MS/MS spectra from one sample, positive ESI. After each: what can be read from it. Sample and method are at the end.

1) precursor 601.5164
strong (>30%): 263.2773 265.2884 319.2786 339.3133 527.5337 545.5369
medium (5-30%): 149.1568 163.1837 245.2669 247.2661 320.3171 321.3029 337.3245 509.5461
Ion formula probably C39H69O4+. This scan alone may not settle the call. tR 1637 s.

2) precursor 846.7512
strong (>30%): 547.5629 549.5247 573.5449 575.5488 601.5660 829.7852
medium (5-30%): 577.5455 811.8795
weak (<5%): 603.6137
Ion formula probably C53H100NO6+. tR 1640 s.

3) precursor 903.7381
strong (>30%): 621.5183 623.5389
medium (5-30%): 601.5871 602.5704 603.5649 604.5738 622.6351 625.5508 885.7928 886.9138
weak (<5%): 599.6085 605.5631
C57H100NaO6+; most likely C57H100O6 as [M+Na]+. No structure assigned. Class: Glycerolipids. This scan alone may not settle the call. Estimated probability 0.92. tR 1643 s.
Fragment ions: 625.5508 C40H74NaO3+; 601.5871 C39H78NaO2+; 599.6085 C40H80NaO+

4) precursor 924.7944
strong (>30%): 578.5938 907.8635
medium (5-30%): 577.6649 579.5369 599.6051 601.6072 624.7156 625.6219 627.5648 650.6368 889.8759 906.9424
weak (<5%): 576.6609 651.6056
Ion formula probably C59H106NO6+. This scan alone may not settle the call. Much of the strong signal is not assigned to this ion. tR 1646 s.

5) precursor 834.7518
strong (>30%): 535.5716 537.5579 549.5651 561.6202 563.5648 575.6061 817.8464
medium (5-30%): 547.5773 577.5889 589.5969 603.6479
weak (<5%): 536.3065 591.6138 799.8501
Ion formula probably C52H100NO6+. tR 1648 s.

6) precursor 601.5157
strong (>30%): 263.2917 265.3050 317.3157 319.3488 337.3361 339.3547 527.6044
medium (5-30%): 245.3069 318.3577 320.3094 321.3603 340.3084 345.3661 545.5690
Ion formula probably C39H69O4+. This scan alone may not settle the call. tR 1648 s.

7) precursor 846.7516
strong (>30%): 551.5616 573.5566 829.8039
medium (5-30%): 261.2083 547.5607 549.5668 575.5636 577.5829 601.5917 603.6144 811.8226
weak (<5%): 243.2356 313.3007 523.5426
Ion formula C53H100NO6+; adduct and structure open. This scan alone may not settle the call. tR 1650 s.

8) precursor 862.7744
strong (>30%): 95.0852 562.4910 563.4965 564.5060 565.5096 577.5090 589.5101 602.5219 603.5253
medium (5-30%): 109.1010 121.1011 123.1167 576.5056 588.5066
Ion formula probably C54H102NO6+. The selected precursor is its M+2 isotope peak. tR 1652 s.

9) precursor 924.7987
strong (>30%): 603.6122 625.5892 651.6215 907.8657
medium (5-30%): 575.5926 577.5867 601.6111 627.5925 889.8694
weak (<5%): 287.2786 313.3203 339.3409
Ion formula probably C59H106NO6+. This scan alone may not settle the call. tR 1656 s.

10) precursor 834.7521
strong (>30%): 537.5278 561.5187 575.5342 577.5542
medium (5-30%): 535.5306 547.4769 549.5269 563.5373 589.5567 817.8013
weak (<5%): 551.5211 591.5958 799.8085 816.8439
Ion formula probably C52H100NO6+. tR 1656 s.

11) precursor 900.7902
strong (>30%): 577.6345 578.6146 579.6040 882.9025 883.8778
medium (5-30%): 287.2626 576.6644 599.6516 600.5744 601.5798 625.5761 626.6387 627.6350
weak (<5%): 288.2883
Ion formula probably C57H104NO6+. The selected precursor is its M+2 isotope peak. tR 1658 s.

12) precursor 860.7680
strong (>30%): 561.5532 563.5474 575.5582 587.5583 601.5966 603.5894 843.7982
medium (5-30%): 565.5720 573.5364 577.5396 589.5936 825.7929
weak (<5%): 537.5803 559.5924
Ion formula probably C54H102NO6+. tR 1659 s.

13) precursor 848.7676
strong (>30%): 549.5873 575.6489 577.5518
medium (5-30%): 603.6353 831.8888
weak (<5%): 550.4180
Ion formula probably C53H102NO6+. This scan alone may not settle the call. tR 1660 s.

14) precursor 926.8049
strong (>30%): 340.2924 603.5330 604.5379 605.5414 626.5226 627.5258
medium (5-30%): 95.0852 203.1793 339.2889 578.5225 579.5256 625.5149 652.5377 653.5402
Ion formula C59H106NO6+; adduct and structure open. The selected precursor is its M+2 isotope peak. tR 1660 s.

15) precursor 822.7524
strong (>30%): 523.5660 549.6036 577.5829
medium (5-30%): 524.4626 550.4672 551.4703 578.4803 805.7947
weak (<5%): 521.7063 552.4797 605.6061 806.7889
Ion formula probably C51H100NO6+. This scan alone may not settle the call. tR 1661 s.

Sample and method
Mass spectrometer: LTQ Velos ETD
This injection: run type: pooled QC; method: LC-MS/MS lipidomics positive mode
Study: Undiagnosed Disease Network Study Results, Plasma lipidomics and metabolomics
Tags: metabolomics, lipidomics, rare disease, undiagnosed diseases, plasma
